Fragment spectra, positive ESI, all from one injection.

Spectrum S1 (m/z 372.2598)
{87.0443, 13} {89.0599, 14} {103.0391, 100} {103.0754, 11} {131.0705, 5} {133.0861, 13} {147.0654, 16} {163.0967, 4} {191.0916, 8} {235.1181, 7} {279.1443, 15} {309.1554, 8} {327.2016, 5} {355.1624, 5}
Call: C16H38NO8+; most likely C16H34O8 as [M+NH4]+. No structure assigned. Observed at 3.4 min.
Chance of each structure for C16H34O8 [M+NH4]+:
CCOCCOCCOCCOCCOCCOCCOCCO, p=0.13
none of these, p=0.87
Annotated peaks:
87.0443 C4H7O2+
89.0599 C4H9O2+
103.0391 C4H7O3+
103.0754 C5H11O2+
131.0705 C6H11O3+
147.0654 C6H11O4+
163.0967 C7H15O4+
191.0916 C8H15O5+
327.2016 C14H31O8+

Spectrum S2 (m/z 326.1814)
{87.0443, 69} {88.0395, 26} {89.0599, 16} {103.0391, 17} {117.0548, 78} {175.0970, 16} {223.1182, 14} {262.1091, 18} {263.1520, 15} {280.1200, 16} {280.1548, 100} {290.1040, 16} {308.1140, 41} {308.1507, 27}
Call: Tentative composition C13H28NO8+. This scan alone may not settle the call. Observed at 3.5 min.
Annotated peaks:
87.0443 C4H7O2+
89.0599 C4H9O2+
103.0391 C4H7O3+
117.0548 C5H9O3+
175.0970 C8H15O4+
223.1182 C9H19O6+

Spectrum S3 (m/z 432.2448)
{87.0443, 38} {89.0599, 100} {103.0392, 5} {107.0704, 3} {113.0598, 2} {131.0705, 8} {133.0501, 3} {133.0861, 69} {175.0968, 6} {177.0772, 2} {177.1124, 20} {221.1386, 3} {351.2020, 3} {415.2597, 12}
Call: Tentative composition C17H38NO11+. Observed at 3.5 min.
Chance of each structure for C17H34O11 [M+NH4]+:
O=C(O)OCCOCCOCCOCCOCCOCCOCCOCCO, p=0.49
none of these, p=0.51
Annotated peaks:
87.0443 C4H7O2+
89.0599 C4H9O2+
103.0392 C4H7O3+
131.0705 C6H11O3+
175.0968 C8H15O4+
177.1124 C8H17O4+

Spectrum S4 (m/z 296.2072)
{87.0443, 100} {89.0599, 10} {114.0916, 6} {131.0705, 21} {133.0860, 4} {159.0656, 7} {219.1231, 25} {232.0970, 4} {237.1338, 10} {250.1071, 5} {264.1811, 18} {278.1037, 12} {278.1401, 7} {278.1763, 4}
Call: Tentative composition C13H30NO6+. Observed at 3.5 min.
Annotated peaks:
87.0443 C4H7O2+
89.0599 C4H9O2+
131.0705 C6H11O3+
159.0656 C7H11O4+
219.1231 C10H19O5+
237.1338 C10H21O6+
264.1811 C12H26NO5+

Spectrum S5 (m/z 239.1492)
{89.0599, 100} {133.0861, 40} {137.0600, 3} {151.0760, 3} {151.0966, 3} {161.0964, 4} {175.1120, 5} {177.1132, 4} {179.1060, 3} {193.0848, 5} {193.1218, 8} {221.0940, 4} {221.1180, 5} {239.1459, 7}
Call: Tentatively pentaethylene glycol, OCCOCCOCCOCCOCCO (C10H22O6, [M+H]+). Likely class: Organooxygen compounds. Observed at 3.5 min.
Chance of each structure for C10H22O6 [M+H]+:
pentaethylene glycol, OCCOCCOCCOCCOCCO, p=0.66
none of these, p=0.34
Annotated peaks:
89.0599 C4H9O2+
177.1132 C8H17O4+

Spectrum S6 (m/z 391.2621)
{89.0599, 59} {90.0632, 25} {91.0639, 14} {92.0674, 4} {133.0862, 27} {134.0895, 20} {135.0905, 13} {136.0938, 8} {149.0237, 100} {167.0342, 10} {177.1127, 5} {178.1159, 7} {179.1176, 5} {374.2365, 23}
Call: Tentative formulas, best first: C19H39N2O4S+ (55% of fragment height). Losses from the precursor: NH3 to 374.2365. Fragments with one fitting formula: 89.0599 C4H9O2+. Commonly read as 89.0599 (polyethylene glycol unit), though other structures fit. Observed at 3.6 min.

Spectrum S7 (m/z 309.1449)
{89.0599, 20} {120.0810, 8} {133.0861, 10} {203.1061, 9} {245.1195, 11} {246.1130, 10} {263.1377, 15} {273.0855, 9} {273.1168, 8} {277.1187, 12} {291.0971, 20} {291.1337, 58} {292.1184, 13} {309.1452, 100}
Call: Tentative composition C15H21N2O5+. Observed at 3.6 min.
Annotated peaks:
89.0599 C4H9O2+
120.0810 C8H10N+
203.1061 C13H15O2+
246.1130 C14H16NO3+
277.1187 C14H17N2O4+
291.1337 C15H19N2O4+
292.1184 C15H18NO5+
309.1452 precursor

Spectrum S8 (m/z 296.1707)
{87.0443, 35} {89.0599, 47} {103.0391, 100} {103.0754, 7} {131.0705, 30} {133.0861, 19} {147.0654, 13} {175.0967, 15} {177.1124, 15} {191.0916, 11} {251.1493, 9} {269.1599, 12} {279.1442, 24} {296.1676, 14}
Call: Tentatively 1,4,7,10,13,16-hexaoxacyclooctadecan-2-one, O=C1COCCOCCOCCOCCOCCO1 (C12H22O7, [M+NH4]+). Observed at 3.6 min.
Chance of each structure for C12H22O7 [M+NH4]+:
1,4,7,10,13,16-hexaoxacyclooctadecan-2-one, O=C1COCCOCCOCCOCCOCCO1, p=0.66
none of these, p=0.34
Annotated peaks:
87.0443 C4H7O2+
89.0599 C4H9O2+
103.0391 C4H7O3+
103.0754 C5H11O2+
131.0705 C6H11O3+
147.0654 C6H11O4+
175.0967 C8H15O4+
177.1124 C8H17O4+
191.0916 C8H15O5+
251.1493 C11H23O6+
269.1599 C11H25O7+
279.1442 C12H23O7+
296.1676 precursor

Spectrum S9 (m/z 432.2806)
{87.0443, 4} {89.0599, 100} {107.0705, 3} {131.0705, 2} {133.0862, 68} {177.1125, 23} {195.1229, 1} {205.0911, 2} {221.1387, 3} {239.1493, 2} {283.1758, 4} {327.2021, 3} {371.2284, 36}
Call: [M+NH4]+ of C18H38O10, probably Nonaethylene glycol, OCCOCCOCCOCCOCCOCCOCCOCCOCCO. Likely class: Organooxygen compounds. Observed at 3.6 min.
Chance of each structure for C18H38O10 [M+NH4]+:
Nonaethylene glycol, OCCOCCOCCOCCOCCOCCOCCOCCOCCO, p=0.71
none of these, p=0.29
Annotated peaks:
87.0443 C4H7O2+
89.0599 C4H9O2+ (piece *CCOCCO)
177.1125 C8H17O4+ (piece *CCOCCOCCOCCO)
283.1758 C12H27O7+ (piece *OCCOCCOCCOCCOCCOCCO)
371.2284 C16H35O9+ (piece *OCCOCCOCCOCCOCCOCCOCCOCCO)

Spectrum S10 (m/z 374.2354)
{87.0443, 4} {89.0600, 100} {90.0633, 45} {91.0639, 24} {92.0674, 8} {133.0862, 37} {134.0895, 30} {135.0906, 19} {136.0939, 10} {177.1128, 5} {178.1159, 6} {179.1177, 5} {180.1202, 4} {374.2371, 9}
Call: Fragments with one fitting formula: 89.0600 C4H9O2+. Commonly read as 89.0600 (polyethylene glycol unit), though other structures fit. Observed at 3.6 min.

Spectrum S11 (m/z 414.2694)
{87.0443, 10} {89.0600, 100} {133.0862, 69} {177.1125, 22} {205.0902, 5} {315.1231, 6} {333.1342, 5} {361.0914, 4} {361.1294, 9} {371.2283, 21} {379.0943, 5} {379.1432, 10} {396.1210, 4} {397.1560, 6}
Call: C18H40NO9+; most likely C18H36O9 as [M+NH4]+. No structure assigned. Observed at 3.6 min.
Chance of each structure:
C=COCCOCCOCCOCCOCCOCCOCCOCCO as [M+NH4]+, p=0.07
NCCOCCOCCOCCOCCOCCOCCOCCOCCO as [M+H]+, p=0.05
none of these, p=0.88
Annotated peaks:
87.0443 C4H7O2+
89.0600 C4H9O2+
177.1125 C8H17O4+
371.2283 C16H35O9+

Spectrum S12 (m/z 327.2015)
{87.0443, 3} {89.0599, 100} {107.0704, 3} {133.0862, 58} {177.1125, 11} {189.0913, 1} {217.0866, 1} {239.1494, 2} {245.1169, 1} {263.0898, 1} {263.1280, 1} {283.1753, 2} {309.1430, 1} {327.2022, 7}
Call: [M+H]+ of C14H30O8; a weak lead is heptaethylene glycol, OCCOCCOCCOCCOCCOCCOCCO or something close to it. Observed at 3.6 min.
Chance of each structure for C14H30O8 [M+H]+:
heptaethylene glycol, OCCOCCOCCOCCOCCOCCOCCO, p=0.14
none of these, p=0.86
Annotated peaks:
89.0599 C4H9O2+
177.1125 C8H17O4+
327.2022 precursor

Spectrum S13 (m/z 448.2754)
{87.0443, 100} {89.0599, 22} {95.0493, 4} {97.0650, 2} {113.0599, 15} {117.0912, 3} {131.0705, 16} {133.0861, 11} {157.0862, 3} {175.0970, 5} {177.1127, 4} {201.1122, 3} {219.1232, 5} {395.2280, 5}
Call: Tentative composition C18H42NO11+. Observed at 3.6 min.
Annotated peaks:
87.0443 C4H7O2+
89.0599 C4H9O2+
95.0493 C6H7O+
113.0599 C6H9O2+
131.0705 C6H11O3+
175.0970 C8H15O4+
219.1232 C10H19O5+
395.2280 C18H35O9+

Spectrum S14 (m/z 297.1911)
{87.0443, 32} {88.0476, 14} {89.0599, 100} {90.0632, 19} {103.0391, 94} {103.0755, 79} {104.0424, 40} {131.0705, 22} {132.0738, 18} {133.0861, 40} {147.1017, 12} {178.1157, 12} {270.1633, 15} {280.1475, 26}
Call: Tentatively hexaethylene glycol monomethyl ether, COCCOCCOCCOCCOCCOCCO (C13H28O7, [M+H]+). Likely class: Organooxygen compounds. Observed at 3.6 min.
Chance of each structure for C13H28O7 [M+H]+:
hexaethylene glycol monomethyl ether, COCCOCCOCCOCCOCCOCCO, p=0.53
none of these, p=0.47
Annotated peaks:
87.0443 C4H7O2+
89.0599 C4H9O2+
103.0391 C4H7O3+
103.0755 C5H11O2+
131.0705 C6H11O3+
147.1017 C7H15O3+

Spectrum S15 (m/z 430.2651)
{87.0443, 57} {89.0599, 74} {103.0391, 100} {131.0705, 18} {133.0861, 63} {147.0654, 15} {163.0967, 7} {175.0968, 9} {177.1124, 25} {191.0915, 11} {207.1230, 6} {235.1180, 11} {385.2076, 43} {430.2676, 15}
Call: Tentatively CCOC(=O)COCCOCCOCCOCCOCCOCCOCCO (C18H36O10, [M+NH4]+). Observed at 3.6 min.
Chance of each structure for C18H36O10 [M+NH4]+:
CCOC(=O)COCCOCCOCCOCCOCCOCCOCCO, p=0.58
COC(=O)CCOCCOCCOCCOCCOCCOCCOCCO, p=0.05
none of these, p=0.37
Annotated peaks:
87.0443 C4H7O2+
89.0599 C4H9O2+
103.0391 C4H7O3+
131.0705 C6H11O3+
147.0654 C6H11O4+
163.0967 C7H15O4+
175.0968 C8H15O4+
177.1124 C8H17O4+
191.0915 C8H15O5+
207.1230 C9H19O5+
235.1180 C10H19O6+
385.2076 C16H33O10+
430.2676 precursor

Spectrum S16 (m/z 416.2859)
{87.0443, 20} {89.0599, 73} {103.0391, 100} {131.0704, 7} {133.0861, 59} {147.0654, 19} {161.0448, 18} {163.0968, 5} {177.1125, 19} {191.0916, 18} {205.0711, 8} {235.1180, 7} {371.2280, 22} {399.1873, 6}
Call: C18H42NO9+; most likely C18H38O9 as [M+NH4]+. No structure assigned. Likely class: Organooxygen compounds. Observed at 3.7 min.
Annotated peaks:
87.0443 C4H7O2+
89.0599 C4H9O2+
103.0391 C4H7O3+
131.0704 C6H11O3+
147.0654 C6H11O4+
161.0448 C6H9O5+
163.0968 C7H15O4+
177.1125 C8H17O4+
191.0916 C8H15O5+
205.0711 C8H13O6+
371.2280 C16H35O9+

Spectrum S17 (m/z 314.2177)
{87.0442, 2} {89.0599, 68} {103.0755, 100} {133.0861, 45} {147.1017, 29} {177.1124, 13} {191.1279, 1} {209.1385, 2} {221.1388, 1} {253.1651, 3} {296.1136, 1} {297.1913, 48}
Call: [M+NH4]+ of C13H28O7, probably hexaethylene glycol monomethyl ether, COCCOCCOCCOCCOCCOCCO. Likely class: Organooxygen compounds. Observed at 3.7 min.
Chance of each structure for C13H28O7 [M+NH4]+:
hexaethylene glycol monomethyl ether, COCCOCCOCCOCCOCCOCCO, p=0.80
none of these, p=0.20
Annotated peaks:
89.0599 C4H9O2+
103.0755 C5H11O2+ (piece *CCOCCOC)
147.1017 C7H15O3+ (piece *CCOCCOCCOC)
297.1913 C13H29O7+

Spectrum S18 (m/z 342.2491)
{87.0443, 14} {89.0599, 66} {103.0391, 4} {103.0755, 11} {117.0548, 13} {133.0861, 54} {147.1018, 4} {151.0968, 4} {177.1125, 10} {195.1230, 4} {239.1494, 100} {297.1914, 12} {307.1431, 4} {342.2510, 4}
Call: C15H36NO7+; most likely C15H32O7 as [M+NH4]+. No structure assigned. Observed at 3.7 min.
Annotated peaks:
87.0443 C4H7O2+
89.0599 C4H9O2+
103.0391 C4H7O3+
103.0755 C5H11O2+
117.0548 C5H9O3+
151.0968 C6H15O4+
177.1125 C8H17O4+
239.1494 C10H23O6+
297.1914 C13H29O7+
342.2510 precursor

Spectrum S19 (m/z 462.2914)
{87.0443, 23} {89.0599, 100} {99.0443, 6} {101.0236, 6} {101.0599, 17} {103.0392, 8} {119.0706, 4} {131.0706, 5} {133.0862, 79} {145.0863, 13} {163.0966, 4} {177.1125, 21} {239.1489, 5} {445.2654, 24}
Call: [M+NH4]+ of C19H40O11; a weak lead is OCCOCCOCCOCCOCCOCCOCCOCCOCCOCO or something close to it. Observed at 3.7 min.
Chance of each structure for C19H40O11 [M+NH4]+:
OCCOCCOCCOCCOCCOCCOCCOCCOCC(O)CO (in silico), p=0.08
OCCOCCOCCOCCOCCOCCOCCOCCOCCOCO, p=0.03
none of these, p=0.89
Annotated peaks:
87.0443 C4H7O2+
89.0599 C4H9O2+
99.0443 C5H7O2+
101.0236 C4H5O3+
101.0599 C5H9O2+
103.0392 C4H7O3+
119.0706 C5H11O3+
131.0706 C6H11O3+
145.0863 C7H13O3+
163.0966 C7H15O4+
177.1125 C8H17O4+
239.1489 C10H23O6+
445.2654 C19H41O11+

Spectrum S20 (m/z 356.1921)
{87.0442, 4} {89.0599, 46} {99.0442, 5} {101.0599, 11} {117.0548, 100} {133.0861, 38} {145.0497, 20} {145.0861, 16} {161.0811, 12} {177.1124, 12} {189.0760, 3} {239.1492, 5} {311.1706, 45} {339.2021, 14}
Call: Tentative composition C14H30NO9+. Observed at 3.7 min.
Annotated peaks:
89.0599 C4H9O2+
99.0442 C5H7O2+
101.0599 C5H9O2+
117.0548 C5H9O3+
145.0497 C6H9O4+
145.0861 C7H13O3+
161.0811 C7H13O4+
177.1124 C8H17O4+
239.1492 C10H23O6+
311.1706 C13H27O8+

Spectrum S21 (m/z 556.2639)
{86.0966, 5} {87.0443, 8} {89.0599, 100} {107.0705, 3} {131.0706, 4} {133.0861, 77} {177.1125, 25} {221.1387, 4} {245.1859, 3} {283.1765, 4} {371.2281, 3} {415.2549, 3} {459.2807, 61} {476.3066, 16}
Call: Tentatively O=S(=O)(O)OCCOCCOCCOCCOCCOCCOCCOCCOCCOCCO (C20H42O14S, [M+NH4]+). Likely class: Organic sulfuric acids and derivatives. Observed at 3.7 min.
Chance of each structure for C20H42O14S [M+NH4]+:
O=S(=O)(O)OCCOCCOCCOCCOCCOCCOCCOCCOCCOCCO, p=0.65
none of these, p=0.35
Annotated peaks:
87.0443 C4H7O2+
89.0599 C4H9O2+
177.1125 C8H17O4+
221.1387 C10H21O5+
459.2807 C20H43O11+

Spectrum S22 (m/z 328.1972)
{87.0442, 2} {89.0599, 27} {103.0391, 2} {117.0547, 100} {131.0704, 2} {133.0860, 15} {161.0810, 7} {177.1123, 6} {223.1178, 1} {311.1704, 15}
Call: [M+NH4]+ of C13H26O8, probably COC(=O)COCCOCCOCCOCCOCCO. Likely class: Carboxylic acids and derivatives. Observed at 3.7 min.
Chance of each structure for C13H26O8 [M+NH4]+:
COC(=O)COCCOCCOCCOCCOCCO, p=0.73
none of these, p=0.27
Annotated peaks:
89.0599 C4H9O2+ (piece *CCOCCO)
117.0547 C5H9O3+
161.0810 C7H13O4+
177.1123 C8H17O4+ (piece *CCOCCOCCOCCO)
311.1704 C13H27O8+

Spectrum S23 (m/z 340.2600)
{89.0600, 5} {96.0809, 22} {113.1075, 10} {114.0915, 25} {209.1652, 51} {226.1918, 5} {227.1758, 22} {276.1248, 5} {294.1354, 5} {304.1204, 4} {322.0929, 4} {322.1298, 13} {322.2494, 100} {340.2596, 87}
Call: Tentatively O=C1CCCCCNC(=O)CCCCCNC(=O)CCCCCN1 (C18H33N3O3, [M+H]+). Likely class: Lactams. Observed at 3.8 min.
Chance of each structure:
O=C1CCCCCNC(=O)CCCCCNC(=O)CCCCCN1 as [M+H]+, p=0.67
6-[6-(6-aminohexanoylamino)hexanoylamino]hexanoic acid, NCCCCCC(=O)NCCCCCC(=O)NCCCCCC(=O)O as [M+H-H2O]+, p=0.03
none of these, p=0.30
Annotated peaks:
96.0809 C6H10N+
113.1075 C6H13N2+
114.0915 C6H12NO+
209.1652 C12H21N2O+
226.1918 C12H24N3O+
227.1758 C12H23N2O2+
322.2494 C18H32N3O2+
340.2596 precursor

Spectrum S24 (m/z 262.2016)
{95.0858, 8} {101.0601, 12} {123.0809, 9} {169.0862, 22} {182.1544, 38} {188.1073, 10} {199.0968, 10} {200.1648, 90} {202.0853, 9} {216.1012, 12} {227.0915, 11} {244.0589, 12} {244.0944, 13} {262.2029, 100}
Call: C13H28NO4+; most likely C13H27NO4 as [M+H]+. No structure assigned. Observed at 3.8 min.
Annotated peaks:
95.0858 C7H11+
101.0601 C5H9O2+
123.0809 C8H11O+
182.1544 C11H20NO+
200.1648 C11H22NO2+
262.2029 precursor

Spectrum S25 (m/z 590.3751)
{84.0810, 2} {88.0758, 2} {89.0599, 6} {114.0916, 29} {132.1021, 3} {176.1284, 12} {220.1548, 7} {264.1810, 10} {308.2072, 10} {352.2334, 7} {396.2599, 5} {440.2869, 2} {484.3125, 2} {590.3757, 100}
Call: Tentative composition C26H56NO13+. Observed at 3.8 min.
Chance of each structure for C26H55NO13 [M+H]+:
OCCOCCOCCOCCOCCOCCNCCOCCOCCOCCOCCOCCOCCO, p=0.06
NCCOCCOCCOCCOCCOCCOCCOCCOCCOCCOCCOCCOCCO, p=0.05
none of these, p=0.89
Annotated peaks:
84.0810 C5H10N+
88.0758 C4H10NO+
89.0599 C4H9O2+
114.0916 C6H12NO+
132.1021 C6H14NO2+
176.1284 C8H18NO3+
220.1548 C10H22NO4+
264.1810 C12H26NO5+
308.2072 C14H30NO6+
352.2334 C16H34NO7+
396.2599 C18H38NO8+
440.2869 C20H42NO9+
484.3125 C22H46NO10+
590.3757 precursor

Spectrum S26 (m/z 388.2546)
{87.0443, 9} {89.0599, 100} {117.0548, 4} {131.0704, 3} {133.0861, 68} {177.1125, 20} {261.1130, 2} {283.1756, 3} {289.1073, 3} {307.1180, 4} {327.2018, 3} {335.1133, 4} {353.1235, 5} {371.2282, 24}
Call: Tentatively Octaethylene glycol, OCCOCCOCCOCCOCCOCCOCCOCCO (C16H34O9, [M+NH4]+). Likely class: Organooxygen compounds. Observed at 3.8 min.
Chance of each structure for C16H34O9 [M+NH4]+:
Octaethylene glycol, OCCOCCOCCOCCOCCOCCOCCOCCO, p=0.58
none of these, p=0.42
Annotated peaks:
87.0443 C4H7O2+
89.0599 C4H9O2+
177.1125 C8H17O4+
371.2282 C16H35O9+

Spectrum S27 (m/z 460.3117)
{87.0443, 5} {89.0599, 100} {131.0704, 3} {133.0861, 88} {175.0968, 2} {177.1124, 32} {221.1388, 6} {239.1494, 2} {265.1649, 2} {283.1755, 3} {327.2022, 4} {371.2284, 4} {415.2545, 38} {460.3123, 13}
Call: Tentatively PEG-10EO, CCOCCOCCOCCOCCOCCOCCOCCOCCOCCO (C20H42O10, [M+NH4]+). Likely class: Organooxygen compounds. Observed at 3.8 min.
Chance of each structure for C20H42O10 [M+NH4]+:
PEG-10EO, CCOCCOCCOCCOCCOCCOCCOCCOCCOCCO, p=0.55
none of these, p=0.45
Annotated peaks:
87.0443 C4H7O2+
89.0599 C4H9O2+
177.1124 C8H17O4+
221.1388 C10H21O5+
415.2545 C18H39O10+
460.3123 precursor

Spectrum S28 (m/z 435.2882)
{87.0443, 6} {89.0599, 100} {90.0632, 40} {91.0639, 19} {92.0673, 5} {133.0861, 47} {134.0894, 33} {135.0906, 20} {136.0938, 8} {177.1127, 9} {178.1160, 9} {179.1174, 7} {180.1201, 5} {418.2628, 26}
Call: Losses from the precursor: NH3 to 418.2628. Fragments with one fitting formula: 89.0599 C4H9O2+, 87.0443 C4H7O2+. Commonly read as 89.0599 (polyethylene glycol unit), though other structures fit. Observed at 3.8 min.

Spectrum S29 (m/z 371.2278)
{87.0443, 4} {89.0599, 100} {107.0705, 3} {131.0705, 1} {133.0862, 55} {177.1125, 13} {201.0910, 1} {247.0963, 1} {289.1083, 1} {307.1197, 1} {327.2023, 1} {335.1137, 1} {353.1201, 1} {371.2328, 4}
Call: Tentatively Octaethylene glycol, OCCOCCOCCOCCOCCOCCOCCOCCO (C16H34O9, [M+H]+). Likely class: Organooxygen compounds. Observed at 3.8 min.
Chance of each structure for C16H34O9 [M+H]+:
Octaethylene glycol, OCCOCCOCCOCCOCCOCCOCCOCCO, p=0.70
none of these, p=0.30
Annotated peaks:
89.0599 C4H9O2+
177.1125 C8H17O4+

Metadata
Source given for the study: environmental samples
Acquired on: Q Exactive
Preparation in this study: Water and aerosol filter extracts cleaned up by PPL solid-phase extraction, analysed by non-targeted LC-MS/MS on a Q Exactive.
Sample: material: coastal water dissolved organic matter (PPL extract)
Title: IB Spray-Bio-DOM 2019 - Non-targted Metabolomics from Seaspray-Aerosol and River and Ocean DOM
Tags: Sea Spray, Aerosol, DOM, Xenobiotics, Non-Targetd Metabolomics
